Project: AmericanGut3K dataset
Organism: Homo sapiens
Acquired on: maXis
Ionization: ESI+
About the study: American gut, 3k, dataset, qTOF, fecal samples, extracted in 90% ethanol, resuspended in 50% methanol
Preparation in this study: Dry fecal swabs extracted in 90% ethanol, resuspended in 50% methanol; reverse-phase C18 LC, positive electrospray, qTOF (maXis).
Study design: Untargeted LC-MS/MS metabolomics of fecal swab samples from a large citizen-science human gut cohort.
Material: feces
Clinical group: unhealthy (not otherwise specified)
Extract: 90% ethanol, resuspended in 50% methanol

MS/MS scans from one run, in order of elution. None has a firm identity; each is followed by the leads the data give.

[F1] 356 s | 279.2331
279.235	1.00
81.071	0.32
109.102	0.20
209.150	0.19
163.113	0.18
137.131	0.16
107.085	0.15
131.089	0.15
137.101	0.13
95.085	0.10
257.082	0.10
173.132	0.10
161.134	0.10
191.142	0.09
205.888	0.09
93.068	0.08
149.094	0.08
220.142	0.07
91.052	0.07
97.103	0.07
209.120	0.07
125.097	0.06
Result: By mass alone: 125.097 C8H13O+, 109.102 C8H13+, 107.085 C8H11+, 95.085 C7H11+, 81.071 C6H9+. No formula scored well. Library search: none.

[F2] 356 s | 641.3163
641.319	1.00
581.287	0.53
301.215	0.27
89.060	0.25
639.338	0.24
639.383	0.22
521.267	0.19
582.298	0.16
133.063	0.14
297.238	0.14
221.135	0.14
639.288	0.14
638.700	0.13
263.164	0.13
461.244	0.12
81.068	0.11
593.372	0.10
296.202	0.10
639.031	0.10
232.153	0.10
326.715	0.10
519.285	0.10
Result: By mass alone: 89.060 C4H9O2+. No formula scored well. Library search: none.

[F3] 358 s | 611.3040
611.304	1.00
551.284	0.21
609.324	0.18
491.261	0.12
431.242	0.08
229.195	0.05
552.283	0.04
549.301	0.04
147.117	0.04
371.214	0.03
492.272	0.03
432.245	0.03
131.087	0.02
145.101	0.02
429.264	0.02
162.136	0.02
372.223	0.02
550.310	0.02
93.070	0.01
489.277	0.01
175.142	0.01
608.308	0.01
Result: Best ion formula, uncertain: C29H48NaO12+. This scan alone may not settle the call. Confidence 0.88.
Peaks:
  m/z 611.304 C29H48NaO12+ (precursor)
  m/z 549.301 C28H46NaO9+
  m/z 431.242 C23H36NaO6+
  m/z 429.264 C26H37O5+
  m/z 229.195 C17H25+
  m/z 147.117 C11H15+
  m/z 145.101 C11H13+
  m/z 93.070 C7H9+

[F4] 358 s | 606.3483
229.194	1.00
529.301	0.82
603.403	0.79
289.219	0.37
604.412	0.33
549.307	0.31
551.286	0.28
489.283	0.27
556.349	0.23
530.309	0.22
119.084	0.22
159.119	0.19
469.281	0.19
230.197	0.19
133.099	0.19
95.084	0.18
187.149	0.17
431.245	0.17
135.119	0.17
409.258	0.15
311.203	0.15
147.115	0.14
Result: Composition C29H52NO12+; not identified further. This scan alone may not settle the call.

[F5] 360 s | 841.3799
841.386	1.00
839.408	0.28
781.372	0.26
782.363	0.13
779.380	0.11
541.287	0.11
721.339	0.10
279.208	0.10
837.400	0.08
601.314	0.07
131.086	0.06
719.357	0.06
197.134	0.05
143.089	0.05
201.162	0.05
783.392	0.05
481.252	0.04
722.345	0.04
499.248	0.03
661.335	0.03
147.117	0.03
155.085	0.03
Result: Best ion formula, uncertain: C41H54N8NaO10+. This scan alone may not settle the call. Confidence 0.70.
Peaks:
  m/z 841.386 C41H54N8NaO10+ (precursor)
  m/z 783.392 C40H54N7NaO8+•
  m/z 782.363 C40H51N6NaO9+•
  m/z 781.372 C40H52N7NaO8+•
  m/z 155.085 C12H11+
  m/z 147.117 C11H15+
  m/z 131.086 C10H11+

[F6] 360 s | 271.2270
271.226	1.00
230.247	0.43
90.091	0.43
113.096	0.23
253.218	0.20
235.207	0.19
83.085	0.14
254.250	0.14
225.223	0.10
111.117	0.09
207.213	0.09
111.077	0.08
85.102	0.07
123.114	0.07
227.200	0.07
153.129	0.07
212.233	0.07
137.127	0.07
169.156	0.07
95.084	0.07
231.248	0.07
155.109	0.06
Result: Best ion formula, uncertain: C16H31O3+.

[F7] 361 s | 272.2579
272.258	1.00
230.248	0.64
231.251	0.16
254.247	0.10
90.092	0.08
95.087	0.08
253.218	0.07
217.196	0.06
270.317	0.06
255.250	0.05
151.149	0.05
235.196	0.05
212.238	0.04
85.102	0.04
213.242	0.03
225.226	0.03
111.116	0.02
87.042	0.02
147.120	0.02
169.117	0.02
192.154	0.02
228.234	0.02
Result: Likely formula C16H33NO2 ([M+H]+, ion C16H34NO2+). Confidence 0.74.
Peaks:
  m/z 272.258 C16H34NO2+ (precursor)
  m/z 254.247 C16H32NO+
  m/z 230.248 C14H32NO+
  m/z 212.238 C14H30N+
  m/z 90.092 C4H12NO+
  m/z 85.102 C6H13+

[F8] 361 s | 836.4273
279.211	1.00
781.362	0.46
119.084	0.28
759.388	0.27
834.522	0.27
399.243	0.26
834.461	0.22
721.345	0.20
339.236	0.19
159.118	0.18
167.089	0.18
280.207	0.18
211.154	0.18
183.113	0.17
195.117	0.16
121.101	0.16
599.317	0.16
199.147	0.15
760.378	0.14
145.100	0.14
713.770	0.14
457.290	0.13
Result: Best ion formula, uncertain: C39H66NO18+.

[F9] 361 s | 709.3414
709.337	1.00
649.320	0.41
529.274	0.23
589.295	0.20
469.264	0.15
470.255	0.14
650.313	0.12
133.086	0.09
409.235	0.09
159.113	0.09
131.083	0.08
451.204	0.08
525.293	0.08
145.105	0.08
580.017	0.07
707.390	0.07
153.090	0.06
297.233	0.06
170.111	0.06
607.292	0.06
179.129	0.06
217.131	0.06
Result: Best ion formula, uncertain: C34H54NaO14+. This scan alone may not settle the call. Confidence 0.72.
Peaks:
  m/z 709.337 C34H54NaO14+ (precursor)
  m/z 649.320 C32H50NaO12+
  m/z 589.295 C30H46NaO10+
  m/z 529.274 C28H42NaO8+
  m/z 525.293 C24H45O12+
  m/z 469.264 C21H41O11+
  m/z 451.204 C16H35O14+
  m/z 409.235 C24H34NaO4+
  m/z 133.086 C6H13O3+

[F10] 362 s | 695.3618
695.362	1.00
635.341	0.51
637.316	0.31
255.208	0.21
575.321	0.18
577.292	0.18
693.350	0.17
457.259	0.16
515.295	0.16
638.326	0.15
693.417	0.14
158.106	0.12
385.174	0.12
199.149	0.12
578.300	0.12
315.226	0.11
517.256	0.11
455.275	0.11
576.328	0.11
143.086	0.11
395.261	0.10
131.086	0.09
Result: Best ion formula, uncertain: C36H55O13+. This scan alone may not settle the call.

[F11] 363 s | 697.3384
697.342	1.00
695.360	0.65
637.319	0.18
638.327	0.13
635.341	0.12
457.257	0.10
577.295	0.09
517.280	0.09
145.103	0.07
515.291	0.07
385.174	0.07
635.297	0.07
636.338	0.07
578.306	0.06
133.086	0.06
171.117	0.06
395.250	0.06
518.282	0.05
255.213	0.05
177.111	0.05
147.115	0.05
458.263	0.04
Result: Best ion formula, uncertain: C33H54NaO14+. This scan alone may not settle the call.

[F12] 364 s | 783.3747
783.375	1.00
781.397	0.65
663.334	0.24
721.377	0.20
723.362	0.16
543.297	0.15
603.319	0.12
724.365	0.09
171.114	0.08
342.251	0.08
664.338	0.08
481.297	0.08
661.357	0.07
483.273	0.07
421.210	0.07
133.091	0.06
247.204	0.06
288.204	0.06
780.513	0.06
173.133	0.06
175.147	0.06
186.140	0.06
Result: By mass alone: 173.133 C13H17+. No formula scored well. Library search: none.

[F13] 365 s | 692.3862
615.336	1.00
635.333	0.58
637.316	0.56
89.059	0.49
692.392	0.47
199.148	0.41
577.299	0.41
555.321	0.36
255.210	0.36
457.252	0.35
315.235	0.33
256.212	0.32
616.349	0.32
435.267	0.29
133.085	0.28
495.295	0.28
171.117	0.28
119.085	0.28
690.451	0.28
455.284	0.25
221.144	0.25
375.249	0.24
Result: Best ion formula, uncertain: C33H58NO14+. This scan alone may not settle the call. Confidence 0.80.
Peaks:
  m/z 692.392 C33H58NO14+ (precursor)
  m/z 615.336 C31H51O12+
  m/z 577.299 C31H45O10+
  m/z 495.295 C27H43O8+
  m/z 455.284 C21H43O10+
  m/z 255.210 C19H27+
  m/z 199.148 C15H19+
  m/z 171.117 C13H15+
  m/z 133.085 C6H13O3+
  m/z 119.085 C9H11+
  m/z 89.059 C4H9O2+

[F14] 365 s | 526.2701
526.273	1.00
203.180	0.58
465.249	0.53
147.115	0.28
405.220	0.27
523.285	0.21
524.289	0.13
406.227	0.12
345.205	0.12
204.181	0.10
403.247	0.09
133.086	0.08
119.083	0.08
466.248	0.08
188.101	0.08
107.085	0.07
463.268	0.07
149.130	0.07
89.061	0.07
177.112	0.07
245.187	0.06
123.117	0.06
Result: Mass differences fit C2H4O2 to 466.248. By mass alone: 133.086 C6H13O3+, 123.117 C9H15+, 107.085 C8H11+. No formula scored well. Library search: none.

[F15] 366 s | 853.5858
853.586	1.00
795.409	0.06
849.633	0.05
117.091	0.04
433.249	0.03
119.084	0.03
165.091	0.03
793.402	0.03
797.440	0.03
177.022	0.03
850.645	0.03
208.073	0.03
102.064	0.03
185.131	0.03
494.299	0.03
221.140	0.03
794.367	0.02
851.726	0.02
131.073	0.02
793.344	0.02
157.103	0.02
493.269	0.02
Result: Best ion formula, uncertain: C42H86NaO15+. This ion alone may not settle the call.

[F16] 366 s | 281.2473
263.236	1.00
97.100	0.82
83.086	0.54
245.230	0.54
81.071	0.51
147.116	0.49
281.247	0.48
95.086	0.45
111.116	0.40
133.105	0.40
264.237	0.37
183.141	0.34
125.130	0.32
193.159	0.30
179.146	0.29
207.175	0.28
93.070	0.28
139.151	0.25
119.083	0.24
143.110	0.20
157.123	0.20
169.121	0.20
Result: Likely formula C18H32O2 ([M+H]+, ion C18H33O2+).

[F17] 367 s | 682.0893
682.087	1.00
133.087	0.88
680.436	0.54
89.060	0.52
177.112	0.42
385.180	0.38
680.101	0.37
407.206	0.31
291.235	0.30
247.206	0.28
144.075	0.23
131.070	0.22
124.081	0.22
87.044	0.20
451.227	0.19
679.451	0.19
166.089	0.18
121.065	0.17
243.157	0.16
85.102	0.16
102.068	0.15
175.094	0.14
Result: By mass alone: 133.087 C6H13O3+, 121.065 C8H9O+, 89.060 C4H9O2+, 87.044 C4H7O2+, 85.102 C6H13+. No formula scored well. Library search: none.

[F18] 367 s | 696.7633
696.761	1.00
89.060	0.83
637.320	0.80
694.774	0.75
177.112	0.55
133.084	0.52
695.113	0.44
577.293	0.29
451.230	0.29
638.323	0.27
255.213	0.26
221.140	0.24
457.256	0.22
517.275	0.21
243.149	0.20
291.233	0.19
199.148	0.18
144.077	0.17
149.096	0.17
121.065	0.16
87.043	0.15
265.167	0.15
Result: By mass alone: 149.096 C10H13O+, 89.060 C4H9O2+, 87.043 C4H7O2+. No formula scored well. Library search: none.

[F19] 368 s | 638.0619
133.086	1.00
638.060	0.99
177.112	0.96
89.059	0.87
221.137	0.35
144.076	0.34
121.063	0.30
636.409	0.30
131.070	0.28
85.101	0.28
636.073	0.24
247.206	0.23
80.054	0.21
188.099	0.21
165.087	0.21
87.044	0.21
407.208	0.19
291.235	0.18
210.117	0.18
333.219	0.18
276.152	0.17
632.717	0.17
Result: By mass alone: 144.076 C5H10N3O2+, 89.059 C4H9O2+, 87.044 C4H7O2+, 85.101 C6H13+. No formula scored well. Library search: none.

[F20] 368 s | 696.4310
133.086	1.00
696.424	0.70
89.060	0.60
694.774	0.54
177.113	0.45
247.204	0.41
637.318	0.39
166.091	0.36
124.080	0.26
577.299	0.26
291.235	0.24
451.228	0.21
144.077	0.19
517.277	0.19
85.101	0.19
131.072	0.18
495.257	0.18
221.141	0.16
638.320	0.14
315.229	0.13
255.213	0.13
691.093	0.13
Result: By mass alone: 133.086 C6H13O3+, 89.060 C4H9O2+, 85.101 C6H13+. No formula scored well. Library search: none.

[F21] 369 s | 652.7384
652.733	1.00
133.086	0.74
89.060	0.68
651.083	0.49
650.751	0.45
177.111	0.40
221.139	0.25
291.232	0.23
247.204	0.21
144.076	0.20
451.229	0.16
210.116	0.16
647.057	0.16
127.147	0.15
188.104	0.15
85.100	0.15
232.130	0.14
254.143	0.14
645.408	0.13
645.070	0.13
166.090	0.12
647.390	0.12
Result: By mass alone: 144.076 C5H10N3O2+, 127.147 C9H19+, 89.060 C4H9O2+, 85.100 C6H13+. No formula scored well. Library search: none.

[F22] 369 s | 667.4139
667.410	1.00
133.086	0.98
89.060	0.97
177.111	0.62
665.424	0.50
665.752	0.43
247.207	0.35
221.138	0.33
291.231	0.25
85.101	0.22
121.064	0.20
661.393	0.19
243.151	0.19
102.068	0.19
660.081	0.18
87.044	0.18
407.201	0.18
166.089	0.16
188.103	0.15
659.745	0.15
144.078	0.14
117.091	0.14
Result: By mass alone: 89.060 C4H9O2+, 87.044 C4H7O2+, 85.101 C6H13+. No formula scored well. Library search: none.
